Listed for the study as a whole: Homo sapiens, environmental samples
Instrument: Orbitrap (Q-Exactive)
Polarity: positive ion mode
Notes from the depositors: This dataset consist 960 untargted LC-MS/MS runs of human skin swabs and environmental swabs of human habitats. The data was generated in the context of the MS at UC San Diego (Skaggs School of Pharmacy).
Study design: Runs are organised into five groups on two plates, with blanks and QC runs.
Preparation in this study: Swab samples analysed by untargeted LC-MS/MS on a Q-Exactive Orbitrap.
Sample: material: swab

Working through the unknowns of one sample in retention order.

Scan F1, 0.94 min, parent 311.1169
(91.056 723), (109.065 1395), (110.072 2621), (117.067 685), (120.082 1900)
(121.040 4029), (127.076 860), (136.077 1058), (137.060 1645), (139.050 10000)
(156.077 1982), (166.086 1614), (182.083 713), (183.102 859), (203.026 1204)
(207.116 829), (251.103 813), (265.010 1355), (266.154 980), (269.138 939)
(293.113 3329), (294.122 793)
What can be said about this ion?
Small ions: 156.077 C6H10N3O2+, 139.050 C6H7N2O2+, 127.076 C7H11O2+, 110.072 C5H8N3+, 109.065 C7H9O+.

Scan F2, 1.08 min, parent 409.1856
(86.098 298), (120.082 424), (136.077 329), (140.069 216), (144.083 343)
(146.062 1775), (159.094 311), (181.075 4285) "C9H11NO3+•", (182.077 293), (183.102 286)
(188.047 336), (188.070 10000) "C11H10NO2+", (189.074 1494), (205.097 2703) "C11H13N2O2+", (206.103 371)
(216.994 1326), (229.122 290), (265.070 259)
Best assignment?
Tentatively Tryptophan, NC(Cc1c[nH]c2ccccc12)C(=O)O (C11H12N2O2, [2M+H]+). This ion alone may not settle the call. (p = 0.51)

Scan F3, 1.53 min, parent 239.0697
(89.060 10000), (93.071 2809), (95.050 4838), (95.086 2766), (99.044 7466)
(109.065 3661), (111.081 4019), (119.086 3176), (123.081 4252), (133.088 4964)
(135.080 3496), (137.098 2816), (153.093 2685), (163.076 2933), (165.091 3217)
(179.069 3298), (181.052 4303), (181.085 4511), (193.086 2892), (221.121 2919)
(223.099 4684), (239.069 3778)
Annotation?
Small ions: 119.086 C9H11+, 111.081 C7H11O+, 109.065 C7H9O+, 99.044 C5H7O2+, 95.086 C7H11+, 95.050 C6H7O+, 93.071 C7H9+, 89.060 C4H9O2+.

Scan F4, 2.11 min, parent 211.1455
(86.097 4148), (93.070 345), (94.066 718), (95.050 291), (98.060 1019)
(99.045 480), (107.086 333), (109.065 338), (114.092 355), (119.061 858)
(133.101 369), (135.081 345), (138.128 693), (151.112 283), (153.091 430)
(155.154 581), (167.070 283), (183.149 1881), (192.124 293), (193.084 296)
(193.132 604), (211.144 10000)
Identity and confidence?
Small ions: 155.154 C9H19N2+, 138.128 C9H16N+, 135.081 C9H11O+, 133.101 C10H13+, 114.092 C6H12NO+, 109.065 C7H9O+, 107.086 C8H11+, 99.045 C5H7O2+, 98.060 C5H8NO+, 95.050 C6H7O+, 94.066 C6H8N+, 93.070 C7H9+, 86.097 C5H12N+.

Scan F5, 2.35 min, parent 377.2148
(76.040 691), (81.071 469) "C6H9+", (85.065 344) "C5H9O+", (93.070 396) "C7H9+", (95.086 605) "C7H11+"
(107.086 487) "C8H11+", (121.040 369), (121.101 531) "C9H13+", (133.103 311), (139.112 312) "C9H15O+"
(147.117 338) "C11H15+", (163.075 681) "C10H11O2+", (181.049 1069), (189.094 396), (193.089 463)
(231.054 477), (231.174 320), (249.185 1144), (267.195 473), (319.162 355)
(324.216 683), (377.214 10000) "C16H34NaO8+ precursor"
Identity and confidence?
Ion C16H34NaO8+, likely [M+Na]+ of C16H34O8; structure open. This ion alone may not settle the call. (p = 0.82)

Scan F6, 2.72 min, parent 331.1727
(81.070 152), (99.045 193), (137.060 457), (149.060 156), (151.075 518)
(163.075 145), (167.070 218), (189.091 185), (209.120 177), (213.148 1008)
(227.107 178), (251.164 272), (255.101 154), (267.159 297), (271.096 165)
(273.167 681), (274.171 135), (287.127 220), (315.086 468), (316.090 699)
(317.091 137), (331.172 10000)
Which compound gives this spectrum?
Small ions: 99.045 C5H7O2+, 81.070 C6H9+.

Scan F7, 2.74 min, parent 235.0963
(81.070 987) "C6H9+", (91.055 1114) "C7H7+", (93.070 1569) "C7H9+", (95.086 884) "C7H11+", (105.070 1534) "C8H9+"
(107.086 830) "C8H11+", (117.070 2659) "C9H9+", (119.086 1958) "C9H11+", (123.042 1765), (133.101 1224) "C10H13+"
(145.065 7705) "C10H9O+ (C3H6O3 lost)", (146.068 992), (147.117 895) "C11H15+ (C2O4 lost)", (173.060 10000) "C11H9O2+ (C2H6O2 lost)", (174.063 1244)
(175.148 9775), (176.152 1665), (190.062 3689) "C11H10O3+•", (192.175 1288), (203.070 1299) "C12H11O3+ (CH4O lost)"
(205.086 2886) "C12H13O3+ (CH2O lost)", (217.086 5049) "C13H13O3+ (H2O lost)"
Which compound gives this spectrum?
Ion C13H15O4+, likely [M+H]+ of C13H14O4; structure open. (p = 0.74)

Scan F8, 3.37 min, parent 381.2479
(81.070 534) "C6H9+", (85.066 445), (93.070 655) "C7H9+", (95.050 502) "C6H7O+", (95.086 634) "C7H11+"
(97.065 594) "C6H9O+", (99.044 854) "C5H7O2+", (101.060 815) "C5H9O2+", (103.076 1873) "C5H11O2+", (107.086 716) "C8H11+"
(109.066 729), (111.081 444) "C7H11O+", (115.076 1191) "C6H11O2+", (117.091 796) "C6H13O2+", (121.041 703)
(123.044 587) "C7H7O2+", (123.081 478) "C8H11O+", (125.098 540), (131.070 10000) "C6H11O3+", (132.075 834)
(149.098 469), (363.196 564)
What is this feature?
Ion C18H37O8+, likely [M+H]+ of C18H36O8; structure open. This ion alone may not settle the call. (p = 0.90)
